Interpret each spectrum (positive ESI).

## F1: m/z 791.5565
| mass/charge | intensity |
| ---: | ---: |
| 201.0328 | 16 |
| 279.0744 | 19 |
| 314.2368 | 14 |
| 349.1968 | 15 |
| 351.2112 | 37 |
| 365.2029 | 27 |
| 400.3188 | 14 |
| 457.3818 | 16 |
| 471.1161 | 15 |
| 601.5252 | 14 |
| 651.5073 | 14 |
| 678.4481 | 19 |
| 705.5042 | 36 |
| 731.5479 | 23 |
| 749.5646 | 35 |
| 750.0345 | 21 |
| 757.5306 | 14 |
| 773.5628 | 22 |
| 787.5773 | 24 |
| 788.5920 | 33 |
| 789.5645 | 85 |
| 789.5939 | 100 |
Tentative composition C44H81NaO8P+. Another ion of the same compound would help confirm this. Elutes at 11.3 min.

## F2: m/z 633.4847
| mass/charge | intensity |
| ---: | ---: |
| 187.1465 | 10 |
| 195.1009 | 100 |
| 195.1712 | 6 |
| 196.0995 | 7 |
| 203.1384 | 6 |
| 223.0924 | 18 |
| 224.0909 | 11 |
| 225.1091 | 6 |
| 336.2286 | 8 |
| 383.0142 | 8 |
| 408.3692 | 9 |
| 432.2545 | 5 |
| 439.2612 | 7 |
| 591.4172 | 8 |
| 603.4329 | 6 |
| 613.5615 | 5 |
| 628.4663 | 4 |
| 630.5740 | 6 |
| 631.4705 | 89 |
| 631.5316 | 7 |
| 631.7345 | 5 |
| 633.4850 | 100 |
Tentative formulas, best first: C37H65N2O6+ (score 0.09, explains 55%). Elutes at 11.6 min.

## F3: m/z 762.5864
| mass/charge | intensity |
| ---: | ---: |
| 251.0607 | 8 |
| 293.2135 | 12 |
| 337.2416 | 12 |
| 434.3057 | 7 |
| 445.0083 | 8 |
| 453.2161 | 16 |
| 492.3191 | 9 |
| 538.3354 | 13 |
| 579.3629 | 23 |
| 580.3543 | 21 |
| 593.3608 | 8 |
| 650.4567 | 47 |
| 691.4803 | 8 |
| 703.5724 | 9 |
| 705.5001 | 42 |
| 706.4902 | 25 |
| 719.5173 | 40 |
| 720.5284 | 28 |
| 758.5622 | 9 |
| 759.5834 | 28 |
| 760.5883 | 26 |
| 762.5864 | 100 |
No confident match or formula. Elutes at 11.8 min.

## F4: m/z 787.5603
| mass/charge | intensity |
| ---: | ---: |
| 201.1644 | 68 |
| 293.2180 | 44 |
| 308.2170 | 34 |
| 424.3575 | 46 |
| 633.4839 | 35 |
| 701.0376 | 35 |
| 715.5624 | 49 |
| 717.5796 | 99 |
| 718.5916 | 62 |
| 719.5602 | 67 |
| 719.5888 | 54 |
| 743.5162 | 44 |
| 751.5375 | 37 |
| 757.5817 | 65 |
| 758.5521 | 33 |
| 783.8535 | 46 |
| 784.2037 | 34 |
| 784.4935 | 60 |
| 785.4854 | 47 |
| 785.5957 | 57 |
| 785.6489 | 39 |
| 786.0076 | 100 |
Tentative composition C42H80N2O9P+. Another ion of the same compound would help confirm this. Elutes at 12.1 min.

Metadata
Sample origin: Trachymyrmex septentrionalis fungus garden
Instrument: maXis
Study design: Fungus garden samples from the ant Trachymyrmex septentrionalis were collected at several sites and extracted for untargeted LC-MS/MS. The data serve as a test set for the Network Annotation Propagation tool, with no experimental comparison.
Material: fungus garden
Method: C18 reversed phase, ESI, maXis Q-TOF
Extract: dichloromethane/methanol
Data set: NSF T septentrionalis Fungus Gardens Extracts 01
